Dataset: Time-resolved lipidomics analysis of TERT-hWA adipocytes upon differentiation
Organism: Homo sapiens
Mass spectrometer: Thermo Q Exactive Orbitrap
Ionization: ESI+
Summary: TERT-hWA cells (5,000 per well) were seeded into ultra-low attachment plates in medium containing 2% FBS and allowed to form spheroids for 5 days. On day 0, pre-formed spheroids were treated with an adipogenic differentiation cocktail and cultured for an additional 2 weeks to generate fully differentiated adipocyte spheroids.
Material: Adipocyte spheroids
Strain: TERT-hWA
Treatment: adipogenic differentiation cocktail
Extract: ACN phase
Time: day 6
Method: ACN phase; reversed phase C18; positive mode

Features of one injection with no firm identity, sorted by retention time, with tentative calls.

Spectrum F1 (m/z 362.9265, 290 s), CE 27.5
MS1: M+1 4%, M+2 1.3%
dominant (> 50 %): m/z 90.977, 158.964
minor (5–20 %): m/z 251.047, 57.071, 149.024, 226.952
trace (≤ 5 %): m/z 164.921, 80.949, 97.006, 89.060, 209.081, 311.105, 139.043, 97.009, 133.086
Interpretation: Reads as salt cluster ion (C5H5O10Na6+). Estimated probability 0.94.

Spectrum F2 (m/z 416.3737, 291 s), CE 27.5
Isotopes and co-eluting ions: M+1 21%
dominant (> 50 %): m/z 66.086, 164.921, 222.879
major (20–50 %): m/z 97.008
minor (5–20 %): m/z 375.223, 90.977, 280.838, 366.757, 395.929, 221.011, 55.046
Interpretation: Tentative composition C24H50NO4+. This scan alone may not settle the call. Some main peaks are unassigned, so the spectrum may be mixed.

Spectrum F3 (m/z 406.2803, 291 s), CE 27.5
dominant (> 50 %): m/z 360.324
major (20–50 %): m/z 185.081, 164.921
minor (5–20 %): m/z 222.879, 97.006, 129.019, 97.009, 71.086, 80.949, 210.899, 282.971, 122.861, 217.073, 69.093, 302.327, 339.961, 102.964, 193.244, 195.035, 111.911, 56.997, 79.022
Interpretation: Tentative composition C20H40NO7+. Some main peaks are unassigned, so the spectrum may be mixed. The spectrum may be mixed.

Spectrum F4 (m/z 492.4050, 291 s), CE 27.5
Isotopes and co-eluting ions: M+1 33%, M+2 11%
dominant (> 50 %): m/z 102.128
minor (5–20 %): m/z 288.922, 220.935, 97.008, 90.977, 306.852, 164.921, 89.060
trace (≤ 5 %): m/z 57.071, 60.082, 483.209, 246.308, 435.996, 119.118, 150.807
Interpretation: Tentative composition C30H54NO4+. Estimated probability 0.82.
Assigned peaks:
  57.071 C4H9+
  60.082 C3H10N+
  102.128 C6H16N+

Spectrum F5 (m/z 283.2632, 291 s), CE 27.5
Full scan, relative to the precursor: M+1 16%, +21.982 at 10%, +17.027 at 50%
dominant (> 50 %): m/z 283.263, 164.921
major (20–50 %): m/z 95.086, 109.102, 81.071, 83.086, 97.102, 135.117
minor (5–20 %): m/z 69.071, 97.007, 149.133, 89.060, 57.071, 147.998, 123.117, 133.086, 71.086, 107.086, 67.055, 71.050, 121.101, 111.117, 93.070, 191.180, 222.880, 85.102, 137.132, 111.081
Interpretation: Ion C18H35O2+, likely [M+H]+ of C18H34O2; structure open. Estimated probability 0.91.
Assigned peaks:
  57.071 C4H9+
  67.055 C5H7+
  69.071 C5H9+
  71.050 C4H7O+
  71.086 C5H11+
  81.071 C6H9+
  83.086 C6H11+
  85.102 C6H13+
  93.070 C7H9+
  95.086 C7H11+
  97.102 C7H13+
  107.086 C8H11+
  109.102 C8H13+
  111.081 C7H11O+
  111.117 C8H15+
  121.101 C9H13+
  123.117 C9H15+
  135.117 C10H15+
  137.132 C10H17+
  149.133 C11H17+
  283.263 precursor

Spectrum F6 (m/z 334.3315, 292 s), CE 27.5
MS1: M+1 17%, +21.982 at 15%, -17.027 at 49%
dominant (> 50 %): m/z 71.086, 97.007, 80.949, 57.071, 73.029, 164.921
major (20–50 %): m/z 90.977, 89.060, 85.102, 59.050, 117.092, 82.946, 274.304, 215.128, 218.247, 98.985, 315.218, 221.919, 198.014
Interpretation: Tentative composition C19H44NO3+. Another ion of the same compound would help confirm this. Some main peaks are unassigned, so the spectrum may be mixed.

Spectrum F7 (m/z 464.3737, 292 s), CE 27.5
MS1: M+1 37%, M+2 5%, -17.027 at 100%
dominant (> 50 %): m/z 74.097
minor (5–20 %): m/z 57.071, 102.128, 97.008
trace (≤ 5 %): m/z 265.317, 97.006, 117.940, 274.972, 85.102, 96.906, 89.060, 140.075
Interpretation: Tentative composition C28H50NO4+. Estimated probability 0.81.
Assigned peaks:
  57.071 C4H9+

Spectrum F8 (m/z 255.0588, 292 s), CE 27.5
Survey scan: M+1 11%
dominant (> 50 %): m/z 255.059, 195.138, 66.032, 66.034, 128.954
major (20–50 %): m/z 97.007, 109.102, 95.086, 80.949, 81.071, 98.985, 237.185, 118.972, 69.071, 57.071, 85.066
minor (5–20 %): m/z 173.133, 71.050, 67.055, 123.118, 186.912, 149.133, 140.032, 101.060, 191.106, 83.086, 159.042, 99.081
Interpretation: Small ions: 101.060 C5H9O2+, 66.034 C4H4N+.

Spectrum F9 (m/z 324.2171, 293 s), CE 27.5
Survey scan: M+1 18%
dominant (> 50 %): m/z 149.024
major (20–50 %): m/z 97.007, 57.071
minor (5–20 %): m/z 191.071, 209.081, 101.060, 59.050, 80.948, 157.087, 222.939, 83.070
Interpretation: Ion C18H30NO4+, likely [M+NH4]+ of C18H26O4; structure open. Class: Benzene and substituted derivatives. Estimated probability 0.73.
Assigned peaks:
  57.071 C4H9+
  59.050 C3H7O+
  101.060 C5H9O2+
  149.024 C8H5O3+
  209.081 C11H13O4+
Ranked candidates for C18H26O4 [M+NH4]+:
  2-O-heptyl 1-O-propyl benzene-1,2-dicarboxylate, CCCCCCCOC(=O)c1ccccc1C(=O)OCCC (0.16)
  CCCOC(=O)c1ccccc1C(=O)OC(C(C)C)C(C)C (0.06)
  4-O-heptyl 1-O-propyl benzene-1,4-dicarboxylate, CCCCCCCOC(=O)c1ccc(C(=O)OCCC)cc1 (0.05)
  3-O-heptyl 1-O-propyl benzene-1,3-dicarboxylate, CCCCCCCOC(=O)c1cccc(C(=O)OCCC)c1 (0.03)
  something else (0.70)

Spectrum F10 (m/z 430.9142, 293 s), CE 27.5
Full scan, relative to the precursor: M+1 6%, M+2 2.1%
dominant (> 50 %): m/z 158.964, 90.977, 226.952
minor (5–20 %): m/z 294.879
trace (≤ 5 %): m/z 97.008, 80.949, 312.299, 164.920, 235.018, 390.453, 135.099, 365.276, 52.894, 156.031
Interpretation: Reads as salt cluster ion (C6H6O12Na7+). Estimated probability 0.84.

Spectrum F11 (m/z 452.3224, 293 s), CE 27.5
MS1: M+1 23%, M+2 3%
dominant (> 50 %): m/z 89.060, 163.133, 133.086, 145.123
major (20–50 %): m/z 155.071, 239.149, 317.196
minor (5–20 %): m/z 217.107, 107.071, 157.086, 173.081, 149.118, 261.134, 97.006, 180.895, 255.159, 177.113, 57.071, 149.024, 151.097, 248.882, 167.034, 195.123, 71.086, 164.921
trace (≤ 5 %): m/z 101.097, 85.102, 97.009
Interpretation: Likely Bis[2-(2-butoxyethoxy)ethyl] hexandioate, CCCCOCCOCCOC(=O)CCCCC(=O)OCCOCCOCCCC (C22H42O8, [M+NH4]+). Estimated probability 0.71.
Assigned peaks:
  57.071 C4H9+
  71.086 C5H11+
  85.102 C6H13+
  89.060 C4H9O2+
  101.097 C6H13O+
  107.071 C4H11O3+
  133.086 C6H13O3+
  145.123 C8H17O2+
  149.024 C8H5O3+
  149.118 C7H17O3+
  151.097 C6H15O4+
  155.071 C8H11O3+
  157.086 C8H13O3+
  163.133 C8H19O3+
  167.034 C8H7O4+
  173.081 C8H13O4+
  177.113 C8H17O4+
  195.123 C8H19O5+
  217.107 C10H17O5+
  239.149 C10H23O6+
Ranked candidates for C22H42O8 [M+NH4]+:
  Bis[2-(2-butoxyethoxy)ethyl] hexandioate, CCCCOCCOCCOC(=O)CCCCC(=O)OCCOCCOCCCC (0.71)
  something else (0.29)

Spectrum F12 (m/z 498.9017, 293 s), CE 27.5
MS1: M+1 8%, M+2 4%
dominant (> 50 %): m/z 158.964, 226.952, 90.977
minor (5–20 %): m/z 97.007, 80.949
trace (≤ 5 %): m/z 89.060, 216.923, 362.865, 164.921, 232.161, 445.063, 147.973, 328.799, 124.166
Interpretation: Reads as salt cluster ion (C7H3O10F6Na6+). Estimated probability 0.96.

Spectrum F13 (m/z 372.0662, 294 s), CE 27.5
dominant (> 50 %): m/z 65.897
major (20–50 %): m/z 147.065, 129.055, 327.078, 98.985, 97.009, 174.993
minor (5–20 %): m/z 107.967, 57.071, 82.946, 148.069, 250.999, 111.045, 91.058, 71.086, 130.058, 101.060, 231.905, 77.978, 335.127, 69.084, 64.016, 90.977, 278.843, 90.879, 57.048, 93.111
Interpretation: Small ions: 147.065 C6H11O4+, 129.055 C6H9O3+, 111.045 C6H7O2+, 101.060 C5H9O2+. The spectrum may be mixed.

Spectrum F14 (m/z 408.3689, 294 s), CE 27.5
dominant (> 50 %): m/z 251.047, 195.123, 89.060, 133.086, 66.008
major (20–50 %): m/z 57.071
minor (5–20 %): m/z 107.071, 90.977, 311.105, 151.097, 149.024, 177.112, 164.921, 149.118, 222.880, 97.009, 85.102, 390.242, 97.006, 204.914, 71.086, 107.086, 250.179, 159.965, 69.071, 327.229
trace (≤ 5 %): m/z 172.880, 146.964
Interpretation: Tentative composition C22H50NO5+. Estimated probability 0.64. The spectrum may be mixed.
Assigned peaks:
  57.071 C4H9+
  69.071 C5H9+
  71.086 C5H11+
  85.102 C6H13+
  107.071 C4H11O3+
  107.086 C8H11+
  149.118 C7H17O3+
  151.097 C6H15O4+
  195.123 C8H19O5+
Ranked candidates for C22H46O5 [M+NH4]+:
  2-[2-[2-(2-tetradecoxyethoxy)ethoxy]ethoxy]ethanol, CCCCCCCCCCCCCCOCCOCCOCCOCCO (0.39)
  CCCCCCCCCCCCC(C)OCCOCCOCCOCCO (in silico) (0.03)
  something else (0.58)

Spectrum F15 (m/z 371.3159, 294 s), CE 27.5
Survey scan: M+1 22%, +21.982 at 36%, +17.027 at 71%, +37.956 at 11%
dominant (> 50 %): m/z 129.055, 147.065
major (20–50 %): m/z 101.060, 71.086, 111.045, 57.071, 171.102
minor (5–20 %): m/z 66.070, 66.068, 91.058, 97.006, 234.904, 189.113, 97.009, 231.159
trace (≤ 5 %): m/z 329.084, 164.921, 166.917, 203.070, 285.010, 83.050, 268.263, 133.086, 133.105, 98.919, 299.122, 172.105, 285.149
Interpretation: Tentatively Di(2-ethylhexyl) adipate, CCCCC(CC)COC(=O)CCCCC(=O)OCC(CC)CCCC (C22H42O4, [M+H]+). Class: Fatty Acyls. Estimated probability 0.66.
Assigned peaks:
  57.071 C4H9+
  71.086 C5H11+
  101.060 C5H9O2+
  111.045 C6H7O2+
  129.055 C6H9O3+
  147.065 C6H11O4+
  171.102 C9H15O3+
  189.113 C9H17O4+
  231.159 C12H23O4+
Ranked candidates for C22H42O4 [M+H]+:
  Di(2-ethylhexyl) adipate, CCCCC(CC)COC(=O)CCCCC(=O)OCC(CC)CCCC (0.66)
  Dioctyl adipate, CCCCCCCCOC(=O)CCCCC(=O)OCCCCCCCC (0.08)
  something else (0.26)

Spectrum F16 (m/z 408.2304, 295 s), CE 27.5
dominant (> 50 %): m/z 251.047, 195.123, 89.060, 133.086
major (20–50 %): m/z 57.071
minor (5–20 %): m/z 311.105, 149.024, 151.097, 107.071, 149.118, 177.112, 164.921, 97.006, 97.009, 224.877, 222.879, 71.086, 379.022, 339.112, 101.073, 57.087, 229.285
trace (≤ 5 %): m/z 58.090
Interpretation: Small ions: 151.097 C6H15O4+, 149.118 C7H17O3+, 133.086 C6H13O3+, 107.071 C4H11O3+, 89.060 C4H9O2+. Commonly read as 133.086 (polyethylene glycol unit), 89.060 (polyethylene glycol unit), though other structures fit. The spectrum may be mixed.

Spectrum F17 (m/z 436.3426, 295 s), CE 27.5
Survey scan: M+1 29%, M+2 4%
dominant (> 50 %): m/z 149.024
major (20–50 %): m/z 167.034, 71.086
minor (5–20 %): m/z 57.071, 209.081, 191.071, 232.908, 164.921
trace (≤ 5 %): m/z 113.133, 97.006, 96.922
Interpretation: Ion C26H46NO4+, likely [M+NH4]+ of C26H42O4; structure open. Class: Benzene and substituted derivatives. Estimated probability 0.91.
Assigned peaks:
  57.071 C4H9+
  71.086 C5H11+
  149.024 C8H5O3+
  167.034 C8H7O4+
  191.071 C11H11O3+
  209.081 C11H13O4+
Ranked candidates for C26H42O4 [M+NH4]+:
  Dinonyl phthalate, CCCCCCCCCOC(=O)c1ccccc1C(=O)OCCCCCCCCC (0.11)
  Octyl decyl phthalate, CCCCCCCCCCOC(=O)c1ccccc1C(=O)OCCCCCCCC (0.05)
  1-O-heptyl 2-O-undecyl benzene-1,2-dicarboxylate, CCCCCCCCCCCOC(=O)c1ccccc1C(=O)OCCCCCCC (0.04)
  bis(2-ethylheptyl) benzene-1,2-dicarboxylate, CCCCCC(CC)COC(=O)c1ccccc1C(=O)OCC(CC)CCCCC (0.03)
  something else (0.77)

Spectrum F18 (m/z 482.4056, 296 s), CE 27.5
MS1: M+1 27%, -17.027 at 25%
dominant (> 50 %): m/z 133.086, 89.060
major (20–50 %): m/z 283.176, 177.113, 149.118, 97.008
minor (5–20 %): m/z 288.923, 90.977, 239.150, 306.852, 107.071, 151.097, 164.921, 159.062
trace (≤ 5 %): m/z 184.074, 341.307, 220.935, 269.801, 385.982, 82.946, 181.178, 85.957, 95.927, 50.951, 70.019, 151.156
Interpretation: Ion C25H56NO7+, likely [M+NH4]+ of C25H52O7; structure open. Class: Organooxygen compounds. Estimated probability 0.88.
Assigned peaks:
  107.071 C4H11O3+
  149.118 C7H17O3+
  151.097 C6H15O4+
  239.150 C10H23O6+
  283.176 C12H27O7+
Ranked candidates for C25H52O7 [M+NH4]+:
  CCCCCCCCCCCCCOCCOCCOCCOCCOCCOCCO (0.27)
  CCCCCCCCCCCC(C)OCCOCCOCCOCCOCCOCCO (in silico) (0.08)
  something else (0.65)

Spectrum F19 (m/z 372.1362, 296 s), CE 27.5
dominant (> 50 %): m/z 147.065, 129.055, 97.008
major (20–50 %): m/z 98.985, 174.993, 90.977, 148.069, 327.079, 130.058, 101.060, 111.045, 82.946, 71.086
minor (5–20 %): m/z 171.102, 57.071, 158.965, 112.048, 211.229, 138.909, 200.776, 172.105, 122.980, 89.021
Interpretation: Precursor loses C2H7N to 327.079. Small ions: 171.102 C9H15O3+, 147.065 C6H11O4+, 129.055 C6H9O3+, 111.045 C6H7O2+, 101.060 C5H9O2+. The spectrum may be mixed.
